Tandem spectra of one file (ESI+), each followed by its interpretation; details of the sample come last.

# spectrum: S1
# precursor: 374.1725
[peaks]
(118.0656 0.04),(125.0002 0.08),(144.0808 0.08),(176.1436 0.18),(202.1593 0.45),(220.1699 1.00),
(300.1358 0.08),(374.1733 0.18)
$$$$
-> Small ions: 144.0808 C10H10N+. Tentative formulas, best first: C19H24N3O5+ 0.12; C17H29NO6P+ 0.12. Collision energy 27.5.

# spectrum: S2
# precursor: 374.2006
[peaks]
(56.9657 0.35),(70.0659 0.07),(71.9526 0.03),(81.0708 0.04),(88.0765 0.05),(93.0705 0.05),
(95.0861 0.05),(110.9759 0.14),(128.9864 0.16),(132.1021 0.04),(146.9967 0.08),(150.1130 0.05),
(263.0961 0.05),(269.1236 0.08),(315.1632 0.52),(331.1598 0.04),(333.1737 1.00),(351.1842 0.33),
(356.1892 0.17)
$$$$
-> Losses from the precursor: H2O to 356.1892. Small ions: 150.1130 C6H16NO3+. Collision energy 27.5.

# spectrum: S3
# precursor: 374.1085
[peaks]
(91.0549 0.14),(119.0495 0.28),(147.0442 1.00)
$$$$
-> [M+NH4]+ of C15H16O10; probably Coumaroyl + C6H9O8, O=C(C=Cc1ccc(O)cc1)OC(C(=O)O)C(O)C(O)C(O)C(=O)O or a near isomer. Estimated probability 0.76. Collision energy 27.5.
Structure candidates for C15H16O10 [M+NH4]+, most likely first: 0.45 Coumaroyl + C6H9O8, O=C(C=Cc1ccc(O)cc1)OC(C(=O)O)C(O)C(O)C(O)C(=O)O; 0.03 O=C(C=Cc1ccc(OC(=O)C(O)CO)cc1)OOC(=O)C(O)CO; 0.52 none of these
Annotated peaks: 147.0442 C9H7O2+; 119.0495 C8H7O+; 91.0549 C7H7+

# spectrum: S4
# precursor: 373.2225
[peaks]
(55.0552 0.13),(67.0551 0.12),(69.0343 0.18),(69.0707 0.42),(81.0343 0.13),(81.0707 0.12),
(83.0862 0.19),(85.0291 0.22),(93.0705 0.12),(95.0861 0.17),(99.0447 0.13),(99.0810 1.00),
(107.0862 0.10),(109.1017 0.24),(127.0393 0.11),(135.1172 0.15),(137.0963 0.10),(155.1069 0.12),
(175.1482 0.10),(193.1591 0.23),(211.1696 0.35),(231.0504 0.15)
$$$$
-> Ion C19H33O7+, likely [M+H]+ of C19H32O7; structure open. Estimated probability 0.82. Collision energy 27.5.
Annotated peaks: 231.0504 C9H11O7+ (loss of C10H22); 211.1696 C13H23O2+ (loss of C6H10O5); 193.1591 C13H21O+ (loss of C6H12O6); 175.1482 C13H19+ (loss of C6H14O7); 155.1069 C9H15O2+; 137.0963 C9H13O+; 135.1172 C10H15+; 127.0393 C6H7O3+; 109.1017 C8H13+; 107.0862 C8H11+; 99.0810 C6H11O+; 99.0447 C5H7O2+; 95.0861 C7H11+; 93.0705 C7H9+; 85.0291 C4H5O2+; 83.0862 C6H11+; 81.0707 C6H9+; 81.0343 C5H5O+; 69.0707 C5H9+; 69.0343 C4H5O+; 67.0551 C5H7+; 55.0552 C4H7+

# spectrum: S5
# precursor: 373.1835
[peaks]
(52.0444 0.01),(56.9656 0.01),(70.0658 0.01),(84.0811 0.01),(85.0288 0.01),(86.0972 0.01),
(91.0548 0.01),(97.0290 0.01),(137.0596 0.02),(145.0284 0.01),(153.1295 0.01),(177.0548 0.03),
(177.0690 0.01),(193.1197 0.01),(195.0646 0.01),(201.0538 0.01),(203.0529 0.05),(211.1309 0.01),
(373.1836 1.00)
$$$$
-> Losses from the precursor: C6H10O5 to 211.1309, C6H12O6 to 193.1197. Small ions: 97.0290 C5H5O2+, 91.0548 C7H7+, 85.0288 C4H5O2+, 84.0811 C5H10N+. Commonly read as 91.0548 (benzyl or tropylium), though other structures fit. Collision energy 27.5.

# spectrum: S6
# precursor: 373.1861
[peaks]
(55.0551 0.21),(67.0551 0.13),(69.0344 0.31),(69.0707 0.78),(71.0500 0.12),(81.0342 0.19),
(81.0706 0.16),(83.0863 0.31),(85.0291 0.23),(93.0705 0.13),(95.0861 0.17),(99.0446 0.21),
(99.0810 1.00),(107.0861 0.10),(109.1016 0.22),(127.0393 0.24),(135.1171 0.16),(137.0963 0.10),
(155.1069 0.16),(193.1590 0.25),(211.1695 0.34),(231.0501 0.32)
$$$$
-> Tentative composition C18H29O8+. Estimated probability 0.81. Collision energy 27.5.
Annotated peaks: 231.0501 C9H11O7+ (loss of C9H18O); 211.1695 C13H23O2+ (loss of C5H6O6); 193.1590 C13H21O+ (loss of C5H8O7); 155.1069 C9H15O2+; 137.0963 C9H13O+; 135.1171 C10H15+; 127.0393 C6H7O3+; 109.1016 C8H13+; 107.0861 C8H11+; 99.0810 C6H11O+; 99.0446 C5H7O2+; 95.0861 C7H11+; 93.0705 C7H9+; 85.0291 C4H5O2+; 83.0863 C6H11+; 81.0706 C6H9+; 81.0342 C5H5O+; 71.0500 C4H7O+; 69.0707 C5H9+; 69.0344 C4H5O+; 67.0551 C5H7+; 55.0551 C4H7+

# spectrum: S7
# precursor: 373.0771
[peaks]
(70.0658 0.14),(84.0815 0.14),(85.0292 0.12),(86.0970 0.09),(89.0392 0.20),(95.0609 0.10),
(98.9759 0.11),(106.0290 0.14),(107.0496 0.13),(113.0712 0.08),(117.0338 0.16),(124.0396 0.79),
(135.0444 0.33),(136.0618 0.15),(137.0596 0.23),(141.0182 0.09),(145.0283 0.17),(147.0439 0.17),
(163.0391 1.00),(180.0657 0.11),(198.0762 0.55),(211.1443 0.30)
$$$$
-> Small ions: 141.0182 C6H5O4+, 136.0618 C5H6N5+, 124.0396 C6H6NO2+, 113.0712 C5H9N2O+, 107.0496 C7H7O+, 95.0609 C5H7N2+, 89.0392 C7H5+, 86.0970 C5H12N+. Commonly read as 136.0618 (protonated adenine), though other structures fit. Tentative formulas, best first: C12H19N2NaO8P+ 0.37. Collision energy 27.5.

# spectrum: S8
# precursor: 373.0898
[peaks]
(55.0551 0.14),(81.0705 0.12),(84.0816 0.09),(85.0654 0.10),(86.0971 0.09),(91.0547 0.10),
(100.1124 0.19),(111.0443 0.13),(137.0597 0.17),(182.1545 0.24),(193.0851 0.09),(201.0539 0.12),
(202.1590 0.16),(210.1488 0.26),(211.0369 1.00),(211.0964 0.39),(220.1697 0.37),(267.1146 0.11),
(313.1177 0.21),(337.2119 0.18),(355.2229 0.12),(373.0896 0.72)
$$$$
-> Losses from the precursor: C6H10O5 to 211.0369. Small ions: 111.0443 C6H7O2+, 100.1124 C6H14N+, 91.0547 C7H7+, 85.0654 C5H9O+. Collision energy 27.5.

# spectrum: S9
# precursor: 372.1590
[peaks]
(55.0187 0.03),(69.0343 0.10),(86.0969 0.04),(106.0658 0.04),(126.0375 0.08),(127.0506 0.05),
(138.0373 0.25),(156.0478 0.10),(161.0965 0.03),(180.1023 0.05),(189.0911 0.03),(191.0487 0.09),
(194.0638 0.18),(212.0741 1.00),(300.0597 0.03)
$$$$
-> Small ions: 127.0506 C5H7N2O2+. Tentative formulas, best first: C16H26N3O5S+ 0.43. Collision energy 27.5.

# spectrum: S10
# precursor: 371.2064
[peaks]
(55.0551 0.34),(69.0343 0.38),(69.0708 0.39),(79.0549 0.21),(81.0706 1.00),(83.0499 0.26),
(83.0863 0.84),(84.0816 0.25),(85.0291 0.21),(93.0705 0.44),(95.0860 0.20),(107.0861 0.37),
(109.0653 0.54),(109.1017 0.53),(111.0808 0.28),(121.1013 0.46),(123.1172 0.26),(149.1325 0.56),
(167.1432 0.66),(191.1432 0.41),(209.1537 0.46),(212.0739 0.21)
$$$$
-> Losses from the precursor: C6H10O5 to 209.1537, C6H12O6 to 191.1432. Small ions: 167.1432 C11H19O+, 149.1325 C11H17+, 123.1172 C9H15+, 121.1013 C9H13+, 111.0808 C7H11O+, 109.1017 C8H13+, 109.0653 C7H9O+, 107.0861 C8H11+, 95.0860 C7H11+. Collision energy 27.5.

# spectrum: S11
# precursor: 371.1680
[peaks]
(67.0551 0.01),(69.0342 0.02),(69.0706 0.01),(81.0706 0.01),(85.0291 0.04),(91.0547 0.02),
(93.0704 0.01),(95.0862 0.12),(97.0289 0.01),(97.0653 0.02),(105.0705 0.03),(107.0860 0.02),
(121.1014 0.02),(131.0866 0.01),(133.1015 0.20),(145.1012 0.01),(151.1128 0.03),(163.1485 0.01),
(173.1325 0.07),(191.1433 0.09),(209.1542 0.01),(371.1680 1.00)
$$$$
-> Small ions: 173.1325 C13H17+, 163.1485 C12H19+, 145.1012 C11H13+, 133.1015 C10H13+, 121.1014 C9H13+, 107.0860 C8H11+, 97.0653 C6H9O+, 97.0289 C5H5O2+, 93.0704 C7H9+, 91.0547 C7H7+. Collision energy 27.5.

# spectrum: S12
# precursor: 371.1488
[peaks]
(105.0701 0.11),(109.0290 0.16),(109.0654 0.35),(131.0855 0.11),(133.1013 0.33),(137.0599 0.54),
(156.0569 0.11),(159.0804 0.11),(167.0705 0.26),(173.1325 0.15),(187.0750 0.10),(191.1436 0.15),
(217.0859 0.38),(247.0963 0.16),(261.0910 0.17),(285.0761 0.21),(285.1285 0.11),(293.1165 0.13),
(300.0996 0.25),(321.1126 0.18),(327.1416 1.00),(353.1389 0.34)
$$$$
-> Losses from the precursor: H2O to 353.1389. Small ions: 173.1325 C13H17+, 167.0705 C9H11O3+, 159.0804 C11H11O+, 137.0599 C8H9O2+, 133.1013 C10H13+, 131.0855 C10H11+, 109.0654 C7H9O+, 109.0290 C6H5O2+, 105.0701 C8H9+. Collision energy 27.5.

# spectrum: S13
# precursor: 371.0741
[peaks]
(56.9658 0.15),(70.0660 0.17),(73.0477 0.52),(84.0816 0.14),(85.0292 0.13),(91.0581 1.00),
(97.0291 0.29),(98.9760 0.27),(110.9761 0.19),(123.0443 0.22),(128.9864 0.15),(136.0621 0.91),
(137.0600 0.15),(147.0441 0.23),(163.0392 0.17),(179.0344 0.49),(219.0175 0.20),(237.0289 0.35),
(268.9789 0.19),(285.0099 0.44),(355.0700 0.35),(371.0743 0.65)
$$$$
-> Small ions: 137.0600 C8H9O2+, 136.0621 C5H6N5+, 123.0443 C7H7O2+. Commonly read as 136.0621 (protonated adenine), though other structures fit. Collision energy 27.5.

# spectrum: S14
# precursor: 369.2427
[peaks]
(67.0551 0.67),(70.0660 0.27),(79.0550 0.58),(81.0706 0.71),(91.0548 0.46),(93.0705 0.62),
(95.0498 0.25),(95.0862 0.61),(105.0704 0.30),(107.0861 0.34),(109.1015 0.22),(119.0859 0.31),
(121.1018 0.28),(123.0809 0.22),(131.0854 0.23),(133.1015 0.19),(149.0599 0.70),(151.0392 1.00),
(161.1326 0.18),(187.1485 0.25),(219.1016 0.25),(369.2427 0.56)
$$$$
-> Small ions: 161.1326 C12H17+, 133.1015 C10H13+, 131.0854 C10H11+, 123.0809 C8H11O+, 121.1018 C9H13+, 119.0859 C9H11+, 109.1015 C8H13+, 107.0861 C8H11+, 105.0704 C8H9+, 91.0548 C7H7+. Commonly read as 91.0548 (benzyl or tropylium), though other structures fit. Collision energy 27.5.

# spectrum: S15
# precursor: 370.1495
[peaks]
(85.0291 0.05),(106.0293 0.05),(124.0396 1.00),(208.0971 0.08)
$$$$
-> Ion C17H24NO8+, likely [M+H]+ of C17H23NO8; structure open. Estimated probability 0.76. Collision energy 27.5.
Annotated peaks: 208.0971 C11H14NO3+ (loss of C6H10O5); 124.0396 C6H6NO2+; 106.0293 C6H4NO+; 85.0291 C4H5O2+

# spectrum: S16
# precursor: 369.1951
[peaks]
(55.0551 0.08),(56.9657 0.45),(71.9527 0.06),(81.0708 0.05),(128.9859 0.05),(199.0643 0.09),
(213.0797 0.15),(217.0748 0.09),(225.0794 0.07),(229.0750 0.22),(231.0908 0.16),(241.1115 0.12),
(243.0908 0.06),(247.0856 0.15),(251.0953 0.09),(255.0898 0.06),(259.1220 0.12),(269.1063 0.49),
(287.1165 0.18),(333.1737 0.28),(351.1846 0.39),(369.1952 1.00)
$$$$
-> Reads as calcium adduct ion (CaC18H33O5+). Estimated probability 0.58. Collision energy 27.5.

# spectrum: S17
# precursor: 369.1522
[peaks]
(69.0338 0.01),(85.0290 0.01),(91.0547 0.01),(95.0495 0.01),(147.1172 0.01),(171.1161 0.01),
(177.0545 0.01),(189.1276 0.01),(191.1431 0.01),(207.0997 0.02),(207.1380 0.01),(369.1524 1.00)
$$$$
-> Tentative composition C16H26NaO8+. Estimated probability 0.51. Collision energy 27.5.
Annotated peaks: 369.1524 C16H26NaO8+ (precursor); 207.1380 C13H19O2+ (loss of C3H7NaO6); 207.0997 C10H16NaO3+ (loss of C6H10O5); 191.1431 C13H19O+ (loss of C3H7NaO7); 189.1276 C13H17O+ (loss of C3H9NaO7); 177.0545 C10H9O3+ (loss of C6H17NaO5); 171.1161 C13H15+ (loss of C3H11NaO8); 147.1172 C11H15+; 95.0495 C6H7O+; 91.0547 C7H7+; 85.0290 C4H5O2+; 69.0338 C4H5O+

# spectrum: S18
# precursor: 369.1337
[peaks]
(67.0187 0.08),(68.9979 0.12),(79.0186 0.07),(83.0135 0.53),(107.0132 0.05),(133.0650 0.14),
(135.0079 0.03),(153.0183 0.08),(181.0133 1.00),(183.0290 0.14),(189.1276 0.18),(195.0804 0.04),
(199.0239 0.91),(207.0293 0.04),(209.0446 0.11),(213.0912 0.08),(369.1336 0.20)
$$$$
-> Ion C21H21O6+, likely [M+H]+ of C21H20O6; structure open. Estimated probability 0.85. Collision energy 27.5.
Annotated peaks: 369.1336 C21H21O6+ (precursor); 213.0912 C14H13O2+ (loss of C7H8O4); 209.0446 C10H9O5+ (loss of C11H12O); 207.0293 C10H7O5+ (loss of C11H14O); 199.0239 C8H7O6+ (loss of C13H14); 189.1276 C13H17O+ (loss of C8H4O5); 183.0290 C8H7O5+ (loss of C13H14O); 181.0133 C8H5O5+ (loss of C13H16O); 153.0183 C7H5O4+; 133.0650 C9H9O+; 83.0135 C4H3O2+; 79.0186 C5H3O+; 68.9979 C3HO2+; 67.0187 C4H3O+

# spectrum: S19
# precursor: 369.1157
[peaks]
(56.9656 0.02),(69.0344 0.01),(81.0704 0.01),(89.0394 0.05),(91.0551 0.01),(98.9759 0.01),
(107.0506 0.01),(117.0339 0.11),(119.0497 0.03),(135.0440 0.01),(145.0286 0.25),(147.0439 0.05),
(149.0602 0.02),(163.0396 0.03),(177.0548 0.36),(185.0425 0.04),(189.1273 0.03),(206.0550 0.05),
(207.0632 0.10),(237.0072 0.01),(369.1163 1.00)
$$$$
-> Tentative composition C15H22NaO9+. The call may need more than this one scan. Estimated probability 0.56. Collision energy 27.5.
Annotated peaks: 369.1163 C15H22NaO9+ (precursor); 207.0632 C9H12NaO4+ (loss of C6H10O5); 206.0550 C9H11NaO4+•; 189.1273 C13H17O+ (loss of C2H5NaO8); 185.0425 C6H10NaO5+ (loss of C9H12O4); 177.0548 C10H9O3+ (loss of C5H13NaO6); 163.0396 C9H7O3+; 149.0602 C9H9O2+; 147.0439 C9H7O2+; 145.0286 C9H5O2+; 119.0497 C8H7O+; 117.0339 C8H5O+; 89.0394 C7H5+

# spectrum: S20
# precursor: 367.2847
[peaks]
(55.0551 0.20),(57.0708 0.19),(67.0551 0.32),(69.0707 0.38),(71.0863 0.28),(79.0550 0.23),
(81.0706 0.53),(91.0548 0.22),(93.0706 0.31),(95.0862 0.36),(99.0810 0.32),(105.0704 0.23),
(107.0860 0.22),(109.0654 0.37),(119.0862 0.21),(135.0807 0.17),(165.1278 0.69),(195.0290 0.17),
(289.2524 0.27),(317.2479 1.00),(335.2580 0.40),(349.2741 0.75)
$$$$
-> Ion C22H39O4+, likely [M+H]+ of C22H38O4; structure open. Estimated probability 0.78. Collision energy 27.5.
Annotated peaks: 349.2741 C22H37O3+ (loss of H2O); 335.2580 C21H35O3+ (loss of CH4O); 317.2479 C21H33O2+ (loss of CH6O2); 289.2524 C20H33O+ (loss of C2H6O3); 165.1278 C11H17O+; 135.0807 C9H11O+; 119.0862 C9H11+; 109.0654 C7H9O+; 107.0860 C8H11+; 105.0704 C8H9+; 99.0810 C6H11O+; 95.0862 C7H11+; 93.0706 C7H9+; 91.0548 C7H7+; 81.0706 C6H9+; 79.0550 C6H7+; 71.0863 C5H11+; 69.0707 C5H9+; 67.0551 C5H7+; 57.0708 C4H9+; 55.0551 C4H7+

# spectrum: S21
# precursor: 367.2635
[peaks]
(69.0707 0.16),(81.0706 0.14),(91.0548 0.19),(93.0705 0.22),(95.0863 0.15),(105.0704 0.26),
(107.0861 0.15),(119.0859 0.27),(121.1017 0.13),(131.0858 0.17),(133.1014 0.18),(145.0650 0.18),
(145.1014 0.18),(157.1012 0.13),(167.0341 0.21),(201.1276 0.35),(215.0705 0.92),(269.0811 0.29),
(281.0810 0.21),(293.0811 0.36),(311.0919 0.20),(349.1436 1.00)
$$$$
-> Small ions: 157.1012 C12H13+, 145.1014 C11H13+, 133.1014 C10H13+, 131.0858 C10H11+, 121.1017 C9H13+, 119.0859 C9H11+, 107.0861 C8H11+, 105.0704 C8H9+, 91.0548 C7H7+. Commonly read as 91.0548 (benzyl or tropylium), though other structures fit. Collision energy 27.5.

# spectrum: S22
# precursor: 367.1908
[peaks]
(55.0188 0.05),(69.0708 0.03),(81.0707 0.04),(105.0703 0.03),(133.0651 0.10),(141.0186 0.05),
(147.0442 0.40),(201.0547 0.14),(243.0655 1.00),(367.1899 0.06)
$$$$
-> Ion C23H27O4+, likely [M+H]+ of C23H26O4; structure open. Estimated probability 0.83. Collision energy 27.5.
Annotated peaks: 367.1899 C23H27O4+ (precursor); 243.0655 C14H11O4+ (loss of C9H16); 201.0547 C12H9O3+ (loss of C11H18O); 147.0442 C9H7O2+; 141.0186 C6H5O4+; 133.0651 C9H9O+; 81.0707 C6H9+; 55.0188 C3H3O+

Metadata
Species named by the depositors: Rhynchosia volubilis
Instrument: Q Exactive
Study: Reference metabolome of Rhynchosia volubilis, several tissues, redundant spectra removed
